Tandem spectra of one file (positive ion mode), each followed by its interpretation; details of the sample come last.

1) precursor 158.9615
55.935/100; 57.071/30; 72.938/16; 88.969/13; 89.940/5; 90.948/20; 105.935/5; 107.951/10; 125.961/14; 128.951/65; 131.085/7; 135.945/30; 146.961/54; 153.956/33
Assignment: Likely inorganic or metal-containing ion. (p = 0.80). RT 0.8 min.

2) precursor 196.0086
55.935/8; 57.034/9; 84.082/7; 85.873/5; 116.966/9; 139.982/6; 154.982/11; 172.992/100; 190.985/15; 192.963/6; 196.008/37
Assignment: Likely inorganic or metal-containing ion. (p = 0.80). RT 0.8 min.

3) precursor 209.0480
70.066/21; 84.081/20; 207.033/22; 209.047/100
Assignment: Likely siloxane background ion. A better scan would help confirm this. (p = 0.93). RT 0.9 min.

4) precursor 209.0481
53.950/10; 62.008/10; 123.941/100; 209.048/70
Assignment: Likely siloxane background ion. A better scan would help confirm this. (p = 0.93). RT 1.0 min.

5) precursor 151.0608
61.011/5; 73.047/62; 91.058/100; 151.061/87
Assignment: Ion formula probably C6H15S2+. (p = 0.65). RT 1.0 min.
Structure candidates for C6H15S2 [M]+, most likely first: CC[S+](CC)CCS (in silico) 0.20; not listed 0.80
Peak formulas, by exact mass: 61.011 = C2H5S+; 91.058 = C4H11S+; 151.061 = precursor

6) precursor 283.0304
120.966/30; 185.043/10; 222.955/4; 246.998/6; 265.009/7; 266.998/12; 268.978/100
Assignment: Likely inorganic or metal-containing ion. A better scan would help confirm this. (p = 0.78). RT 1.0 min.

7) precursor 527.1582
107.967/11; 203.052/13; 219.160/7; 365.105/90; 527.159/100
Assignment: C18H32NaO16+; most likely C18H32O16 as [M+Na]+. No structure assigned. RT 1.0 min.

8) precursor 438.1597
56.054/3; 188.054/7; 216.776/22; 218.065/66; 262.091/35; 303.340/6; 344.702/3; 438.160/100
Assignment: C16H25N5NaO8+; most likely C16H25N5O8 as [M+Na]+. No structure assigned. Another ion of the same compound would help confirm this. (p = 0.89). RT 1.0 min.

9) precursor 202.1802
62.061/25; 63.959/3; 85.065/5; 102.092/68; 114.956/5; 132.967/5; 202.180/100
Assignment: [M+H]+ of C11H23NO2, probably 4-Hydroxy-1-(2-hydroxyethyl)-2,2,6,6-tetramethylpiperidine, CC1(C)CC(O)CC(C)(C)N1CCO. Class: Piperidines. (p = 0.77). RT 1.1 min.
Structure candidates for C11H23NO2 [M+H]+, most likely first: 4-Hydroxy-1-(2-hydroxyethyl)-2,2,6,6-tetramethylpiperidine, CC1(C)CC(O)CC(C)(C)N1CCO 0.77; 1-(2-hydroxyethyl)-2,2,5,6-tetramethylpiperidin-4-ol, CC1C(O)CC(C)(C)N(CCO)C1C 0.04; 1-(2-hydroxyethyl)-2,2,5,5-tetramethylpiperidin-4-ol, CC1(C)CN(CCO)C(C)(C)CC1O 0.04; not listed 0.15
Peak formulas, by exact mass: 62.061 = C2H8NO+; 85.065 = C5H9O+; 102.092 = C5H12NO+; 202.180 = precursor

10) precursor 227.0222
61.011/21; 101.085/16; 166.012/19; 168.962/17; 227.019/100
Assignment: Likely inorganic or metal-containing ion. A better scan would help confirm this. (p = 0.78). RT 1.1 min.

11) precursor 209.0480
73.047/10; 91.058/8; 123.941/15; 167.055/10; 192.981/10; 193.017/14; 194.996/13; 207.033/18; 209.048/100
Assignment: Likely siloxane background ion. (p = 0.95). RT 1.1 min.

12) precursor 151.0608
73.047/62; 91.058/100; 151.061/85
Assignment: Ion formula probably C6H15S2+. (p = 0.65). RT 1.1 min.
Structure candidates for C6H15S2 [M]+, most likely first: CC[S+](CC)CCS (in silico) 0.20; not listed 0.80
Peak formulas, by exact mass: 91.058 = C4H11S+; 151.061 = precursor

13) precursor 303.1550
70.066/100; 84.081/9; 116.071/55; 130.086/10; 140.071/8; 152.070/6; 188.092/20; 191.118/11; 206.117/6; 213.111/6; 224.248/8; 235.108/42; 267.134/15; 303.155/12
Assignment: C13H23N2O6+; most likely C13H22N2O6 as [M+H]+. No structure assigned. (p = 0.77). RT 1.1 min.
Structure candidates for C13H22N2O6 [M+H]+, most likely first: Mycosporine-ornithine, COC1=C(NCCCC(N)C(=O)O)CC(O)(CO)CC1=O 0.48; Mycosporine glutaminol, COC1=C(NC(CO)CCC(N)=O)CC(O)(CO)CC1=O 0.12; not listed 0.40
Peak formulas, by exact mass: 70.066 = C4H8N+; 84.081 = C5H10N+; 116.071 = C5H10NO2+; 130.086 = C6H12NO2+; 140.071 = C7H10NO2+; 188.092 = C8H14NO4+; 191.118 = C11H15N2O+; 235.108 = C12H15N2O3+; 267.134 = C13H19N2O4+; 303.155 = precursor

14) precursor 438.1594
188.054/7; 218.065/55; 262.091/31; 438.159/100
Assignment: C16H25N5NaO8+; most likely C16H25N5O8 as [M+Na]+. No structure assigned. Another ion of the same compound would help confirm this. (p = 0.89). RT 1.1 min.

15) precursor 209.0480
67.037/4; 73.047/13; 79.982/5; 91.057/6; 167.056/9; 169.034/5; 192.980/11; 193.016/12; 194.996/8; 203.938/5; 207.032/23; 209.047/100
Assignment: Likely siloxane background ion. (p = 0.95). RT 1.2 min.

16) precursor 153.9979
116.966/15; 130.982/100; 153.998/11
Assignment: Likely inorganic or metal-containing ion. (p = 0.80). RT 1.2 min.

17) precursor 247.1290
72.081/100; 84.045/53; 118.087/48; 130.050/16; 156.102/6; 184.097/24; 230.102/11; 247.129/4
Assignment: [M+H]+ of C10H18N2O5, probably gamma-glutamylvaline, CC(C)C(NC(=O)CCC(N)C(=O)O)C(=O)O. (p = 0.71). RT 1.3 min.
Structure candidates for C10H18N2O5 [M+H]+, most likely first: gamma-glutamylvaline, CC(C)C(NC(=O)CCC(N)C(=O)O)C(=O)O 0.71; 2-amino-5-[[(1S)-1-carboxybutyl]amino]-5-oxopentanoic acid, CCCC(NC(=O)CCC(N)C(=O)O)C(=O)O 0.04; not listed 0.25
Peak formulas, by exact mass: 72.081 = C4H10N+ valine immonium; 84.045 = C4H6NO+; 118.087 = C5H12NO2+ from *NC(C(=O)O)C(C)C; 130.050 = C5H8NO3+ from *C(=O)CCC(N)C(=O)O; 156.102 = C8H14NO2+; 184.097 = C9H14NO3+; 230.102 = C10H16NO5+; 247.129 = precursor

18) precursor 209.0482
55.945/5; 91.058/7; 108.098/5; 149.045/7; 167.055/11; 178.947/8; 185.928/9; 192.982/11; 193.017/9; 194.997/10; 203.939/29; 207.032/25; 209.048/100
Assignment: Likely siloxane background ion. A better scan would help confirm this. (p = 0.93). RT 1.3 min.

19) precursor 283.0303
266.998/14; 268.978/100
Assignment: Likely inorganic or metal-containing ion. (p = 0.80). RT 1.3 min.

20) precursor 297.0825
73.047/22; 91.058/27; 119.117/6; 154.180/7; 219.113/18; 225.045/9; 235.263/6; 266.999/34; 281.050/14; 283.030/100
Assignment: Reads as iron adduct ion (FeC10H25O4S+). (p = 0.68). RT 1.3 min.

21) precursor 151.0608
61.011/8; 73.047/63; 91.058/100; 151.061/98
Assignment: Ion formula probably C6H15S2+. (p = 0.65). RT 1.3 min.
Structure candidates for C6H15S2 [M]+, most likely first: CC[S+](CC)CCS (in silico) 0.20; not listed 0.80
Peak formulas, by exact mass: 61.011 = C2H5S+; 91.058 = C4H11S+; 151.061 = precursor

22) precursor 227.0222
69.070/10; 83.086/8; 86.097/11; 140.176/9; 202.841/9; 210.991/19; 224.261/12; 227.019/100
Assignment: Likely inorganic or metal-containing ion. A better scan would help confirm this. (p = 0.78). RT 1.3 min.

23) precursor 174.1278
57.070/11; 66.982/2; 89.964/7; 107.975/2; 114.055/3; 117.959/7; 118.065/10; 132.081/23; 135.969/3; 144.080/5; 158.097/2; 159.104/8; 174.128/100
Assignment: Tentatively 2,2,4-Trimethyl-1,2-dihydroquinoline, CC1=CC(C)(C)Nc2ccccc21 (C12H15N, [M+H]+). (p = 0.64). RT 1.4 min.
Structure candidates for C12H15N [M+H]+, most likely first: 2,2,4-Trimethyl-1,2-dihydroquinoline, CC1=CC(C)(C)Nc2ccccc21 0.64; 3-tert-butyl-1H-indole, CC(C)(C)c1c[nH]c2ccccc12 0.06; 2-tert-butyl-3H-indole, CC(C)(C)C1=Nc2ccccc2C1 0.04; not listed 0.26
Peak formulas, by exact mass: 57.070 = C4H9+; 118.065 = C8H8N+; 132.081 = C9H10N+; 144.080 = C10H10N+; 158.097 = C11H12N+; 159.104 = C11H13N+•; 174.128 = precursor

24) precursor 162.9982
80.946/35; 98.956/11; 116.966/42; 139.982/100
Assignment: Likely inorganic or metal-containing ion. (p = 0.80). RT 1.4 min.

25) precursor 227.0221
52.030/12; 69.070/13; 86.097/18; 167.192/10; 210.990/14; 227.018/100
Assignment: Likely inorganic or metal-containing ion. A better scan would help confirm this. (p = 0.78). RT 1.4 min.

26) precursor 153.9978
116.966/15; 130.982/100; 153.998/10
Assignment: Likely inorganic or metal-containing ion. (p = 0.80). RT 1.4 min.

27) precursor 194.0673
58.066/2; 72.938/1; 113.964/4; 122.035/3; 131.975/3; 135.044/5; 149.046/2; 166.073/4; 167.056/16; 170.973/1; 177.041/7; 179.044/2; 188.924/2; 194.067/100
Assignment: Tentatively 6-(hydroxymethyl)-2-imino-1H-pteridin-4-ol, N=c1nc(O)c2nc(CO)cnc2[nH]1 (C7H7N5O2, [M+H]+). Class: Pteridines and derivatives. (p = 0.62). RT 1.4 min.
Structure candidates for C7H7N5O2 [M+H]+, most likely first: 6-(hydroxymethyl)-2-imino-1H-pteridin-4-ol, N=c1nc(O)c2nc(CO)cnc2[nH]1 0.62; not listed 0.38
Peak formulas, by exact mass: 122.035 = C5H4N3O+; 135.044 = C6H5N3O+•; 149.046 = C6H5N4O+; 166.073 = C6H8N5O+; 167.056 = C6H7N4O2+; 177.041 = C7H5N4O2+; 194.067 = precursor

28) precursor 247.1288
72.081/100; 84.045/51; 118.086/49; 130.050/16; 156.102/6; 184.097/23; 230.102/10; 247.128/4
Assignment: [M+H]+ of C10H18N2O5, probably gamma-glutamylvaline, CC(C)C(NC(=O)CCC(N)C(=O)O)C(=O)O. (p = 0.71). RT 1.4 min.
Structure candidates for C10H18N2O5 [M+H]+, most likely first: gamma-glutamylvaline, CC(C)C(NC(=O)CCC(N)C(=O)O)C(=O)O 0.71; 2-amino-5-[[(1S)-1-carboxybutyl]amino]-5-oxopentanoic acid, CCCC(NC(=O)CCC(N)C(=O)O)C(=O)O 0.04; not listed 0.25
Peak formulas, by exact mass: 72.081 = C4H10N+ valine immonium; 84.045 = C4H6NO+; 118.086 = C5H12NO2+ from *NC(C(=O)O)C(C)C; 130.050 = C5H8NO3+ from *C(=O)CCC(N)C(=O)O; 156.102 = C8H14NO2+; 184.097 = C9H14NO3+; 230.102 = C10H16NO5+; 247.128 = precursor

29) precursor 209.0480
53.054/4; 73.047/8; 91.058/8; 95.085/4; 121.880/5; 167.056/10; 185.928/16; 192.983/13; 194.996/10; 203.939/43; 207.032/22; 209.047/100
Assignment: Likely inorganic or metal-containing ion. A better scan would help confirm this. (p = 0.78). RT 1.5 min.

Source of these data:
Species: Mastigocladus laminosus SAG 4.84
MS platform: Q Exactive HF
Study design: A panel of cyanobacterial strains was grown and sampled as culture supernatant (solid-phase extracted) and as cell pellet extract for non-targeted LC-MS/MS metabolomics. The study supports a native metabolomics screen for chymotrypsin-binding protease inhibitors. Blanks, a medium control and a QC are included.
Extract: methanol-water (4:1)
Material: cell pellet
Method: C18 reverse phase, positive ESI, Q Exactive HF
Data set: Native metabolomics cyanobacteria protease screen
